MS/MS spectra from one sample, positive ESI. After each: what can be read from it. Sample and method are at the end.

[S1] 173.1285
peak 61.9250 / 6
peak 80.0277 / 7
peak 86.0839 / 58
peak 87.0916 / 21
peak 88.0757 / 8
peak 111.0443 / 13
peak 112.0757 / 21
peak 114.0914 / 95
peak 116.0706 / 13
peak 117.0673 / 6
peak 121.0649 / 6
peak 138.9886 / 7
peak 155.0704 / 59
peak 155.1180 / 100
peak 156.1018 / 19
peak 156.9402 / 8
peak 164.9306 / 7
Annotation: Likely formula C8H16N2O2 ([M+H]+, ion C8H17N2O2+). RT 5.3 min.

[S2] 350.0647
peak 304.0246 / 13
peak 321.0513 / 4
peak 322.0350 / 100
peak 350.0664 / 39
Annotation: Ranked ion formulas (unconfirmed): C11H16N3O8S+ 0.21. Mass differences fit C2H4 to 322.0350, C2H6O to 304.0246. RT 5.7 min.

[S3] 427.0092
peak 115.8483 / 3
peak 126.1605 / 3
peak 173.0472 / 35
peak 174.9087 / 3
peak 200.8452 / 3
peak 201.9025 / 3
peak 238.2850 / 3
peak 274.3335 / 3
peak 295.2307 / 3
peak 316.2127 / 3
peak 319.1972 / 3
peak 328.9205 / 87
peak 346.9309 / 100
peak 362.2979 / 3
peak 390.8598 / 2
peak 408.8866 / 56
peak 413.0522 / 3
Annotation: Likely inorganic or metal-containing ion. RT 5.9 min.

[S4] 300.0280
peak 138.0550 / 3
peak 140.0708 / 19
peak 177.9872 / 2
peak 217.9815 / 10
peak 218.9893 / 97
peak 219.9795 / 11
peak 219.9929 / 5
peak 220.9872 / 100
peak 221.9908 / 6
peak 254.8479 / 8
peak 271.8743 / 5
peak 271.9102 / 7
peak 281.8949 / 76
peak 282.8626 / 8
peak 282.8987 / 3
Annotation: Likely inorganic or metal-containing ion. RT 6.0 min.

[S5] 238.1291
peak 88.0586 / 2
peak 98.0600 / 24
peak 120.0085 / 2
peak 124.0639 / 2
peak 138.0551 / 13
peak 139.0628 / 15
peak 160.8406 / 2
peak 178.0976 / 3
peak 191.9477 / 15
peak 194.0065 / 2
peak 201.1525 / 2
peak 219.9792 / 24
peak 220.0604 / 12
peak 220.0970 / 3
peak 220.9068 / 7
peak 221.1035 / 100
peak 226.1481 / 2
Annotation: Ranked ion formulas (unconfirmed): C9H20NO6+ 0.29. Mass differences fit NH3 to 221.1035. RT 6.4 min.

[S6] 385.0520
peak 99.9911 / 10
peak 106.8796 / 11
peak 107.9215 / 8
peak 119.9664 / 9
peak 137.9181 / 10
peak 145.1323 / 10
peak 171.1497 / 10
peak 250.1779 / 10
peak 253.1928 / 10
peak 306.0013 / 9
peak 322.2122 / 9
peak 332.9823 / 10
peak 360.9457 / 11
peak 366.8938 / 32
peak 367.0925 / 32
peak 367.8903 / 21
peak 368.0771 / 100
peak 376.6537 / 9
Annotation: Ion formula probably C15H17N2O6S2+. RT 7.0 min.

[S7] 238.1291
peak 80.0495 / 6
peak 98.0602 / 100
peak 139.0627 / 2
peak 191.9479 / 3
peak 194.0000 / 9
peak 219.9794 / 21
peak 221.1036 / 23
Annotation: Ranked ion formulas (unconfirmed): C9H20NO6+ 0.12. Mass differences fit NH3 to 221.1036. RT 7.0 min.

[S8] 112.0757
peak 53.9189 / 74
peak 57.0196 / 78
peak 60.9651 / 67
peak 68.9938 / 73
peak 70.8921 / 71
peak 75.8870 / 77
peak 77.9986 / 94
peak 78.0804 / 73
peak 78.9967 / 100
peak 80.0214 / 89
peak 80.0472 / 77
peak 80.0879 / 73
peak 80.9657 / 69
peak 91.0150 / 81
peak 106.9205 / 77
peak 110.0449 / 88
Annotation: Ion formula probably C6H10NO+. A better scan would help confirm this. Some main peaks are unassigned, so the spectrum may be mixed. RT 7.7 min.

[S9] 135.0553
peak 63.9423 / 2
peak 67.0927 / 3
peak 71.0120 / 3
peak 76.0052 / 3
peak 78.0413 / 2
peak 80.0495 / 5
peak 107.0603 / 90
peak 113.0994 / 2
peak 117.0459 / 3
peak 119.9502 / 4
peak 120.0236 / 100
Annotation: Ion formula C7H7N2O+; adduct and structure open. Some main peaks are unassigned, so the spectrum may be mixed. RT 7.9 min.

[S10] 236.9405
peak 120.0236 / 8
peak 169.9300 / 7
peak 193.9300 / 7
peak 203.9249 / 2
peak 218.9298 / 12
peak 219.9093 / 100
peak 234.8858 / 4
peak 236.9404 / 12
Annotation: Likely inorganic or metal-containing ion. RT 7.9 min.

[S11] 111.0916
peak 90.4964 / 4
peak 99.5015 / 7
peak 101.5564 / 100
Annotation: Ion formula probably C6H11N2+. Some main peaks are unassigned, so the spectrum may be mixed. RT 8.1 min.

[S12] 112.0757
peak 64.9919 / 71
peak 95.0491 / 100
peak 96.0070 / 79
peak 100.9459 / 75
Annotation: Ion formula C6H10NO+; adduct and structure open. Some main peaks are unassigned, so the spectrum may be mixed. RT 8.2 min.

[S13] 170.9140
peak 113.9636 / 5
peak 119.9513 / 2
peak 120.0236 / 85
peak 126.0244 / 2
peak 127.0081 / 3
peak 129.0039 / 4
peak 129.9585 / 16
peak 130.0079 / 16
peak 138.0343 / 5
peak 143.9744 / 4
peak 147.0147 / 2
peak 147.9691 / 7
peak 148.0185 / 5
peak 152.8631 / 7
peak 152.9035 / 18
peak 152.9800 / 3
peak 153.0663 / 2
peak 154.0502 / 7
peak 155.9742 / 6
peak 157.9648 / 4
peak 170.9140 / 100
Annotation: Likely inorganic or metal-containing ion. A better scan would help confirm this. RT 8.4 min.

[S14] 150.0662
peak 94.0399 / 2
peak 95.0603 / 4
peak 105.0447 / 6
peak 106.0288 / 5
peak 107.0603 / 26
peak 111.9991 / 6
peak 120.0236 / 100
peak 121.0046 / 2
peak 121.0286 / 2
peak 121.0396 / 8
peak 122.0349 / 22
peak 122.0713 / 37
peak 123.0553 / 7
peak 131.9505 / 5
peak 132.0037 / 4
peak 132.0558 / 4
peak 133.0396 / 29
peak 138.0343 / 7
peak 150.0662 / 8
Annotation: Likely formula C7H7N3O ([M+H]+, ion C7H8N3O+). RT 8.4 min.

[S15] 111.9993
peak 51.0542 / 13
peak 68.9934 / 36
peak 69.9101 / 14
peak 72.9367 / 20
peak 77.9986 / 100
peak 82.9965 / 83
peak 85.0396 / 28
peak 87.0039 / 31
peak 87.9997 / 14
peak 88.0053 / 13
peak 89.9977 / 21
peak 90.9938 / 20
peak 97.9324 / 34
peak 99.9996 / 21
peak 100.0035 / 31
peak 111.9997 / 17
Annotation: Mass differences fit HNCO to 68.9934. RT 8.5 min.

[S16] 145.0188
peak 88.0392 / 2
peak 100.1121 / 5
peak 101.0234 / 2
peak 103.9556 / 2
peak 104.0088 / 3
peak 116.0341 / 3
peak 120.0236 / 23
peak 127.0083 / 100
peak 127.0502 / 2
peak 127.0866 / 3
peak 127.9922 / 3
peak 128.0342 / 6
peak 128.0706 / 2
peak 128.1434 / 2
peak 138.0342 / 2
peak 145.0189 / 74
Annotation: Likely aluminium adduct ion: AlC3H6N2O3+. RT 8.5 min.

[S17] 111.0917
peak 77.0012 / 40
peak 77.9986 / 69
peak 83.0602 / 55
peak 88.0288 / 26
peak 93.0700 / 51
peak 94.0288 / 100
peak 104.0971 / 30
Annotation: Ion formula probably C6H11N2+. Some main peaks are unassigned, so the spectrum may be mixed. RT 8.6 min.

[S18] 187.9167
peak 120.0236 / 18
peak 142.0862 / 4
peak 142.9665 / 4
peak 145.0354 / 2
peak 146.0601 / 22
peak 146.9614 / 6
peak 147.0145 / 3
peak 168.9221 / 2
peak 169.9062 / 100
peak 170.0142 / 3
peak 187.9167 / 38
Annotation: Likely inorganic or metal-containing ion. RT 8.7 min.

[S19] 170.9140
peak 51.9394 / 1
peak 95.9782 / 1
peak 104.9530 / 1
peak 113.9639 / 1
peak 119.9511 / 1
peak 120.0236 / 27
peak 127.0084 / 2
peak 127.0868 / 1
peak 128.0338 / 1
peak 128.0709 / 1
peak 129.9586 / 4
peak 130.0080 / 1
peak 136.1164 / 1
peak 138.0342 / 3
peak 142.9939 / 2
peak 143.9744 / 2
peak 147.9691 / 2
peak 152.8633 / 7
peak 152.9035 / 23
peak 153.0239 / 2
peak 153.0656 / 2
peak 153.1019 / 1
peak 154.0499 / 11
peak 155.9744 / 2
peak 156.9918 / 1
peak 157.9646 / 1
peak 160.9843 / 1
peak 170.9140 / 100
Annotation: Likely inorganic or metal-containing ion. RT 9.0 min.

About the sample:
Source given for the study: environmental samples
MS platform: LTQ Orbitrap Velos Pro
Preparation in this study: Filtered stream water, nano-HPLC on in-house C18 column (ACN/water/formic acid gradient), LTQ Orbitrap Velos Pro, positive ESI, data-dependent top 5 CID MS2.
Study design: Stream water from hydraulic-fracturing-impacted and unimpacted streams was amended with the biocide DBNPA and incubated in microcosms. The study looks for DBNPA degradation products and brominated by-products over time in biotic and abiotic microcosms.
Treatment: DBNPA biocide
Health: hydraulic fracturing impacted
Setting: Laurel stream
Microcosm type: abiotic
Time: day 14
Material: stream water
Study: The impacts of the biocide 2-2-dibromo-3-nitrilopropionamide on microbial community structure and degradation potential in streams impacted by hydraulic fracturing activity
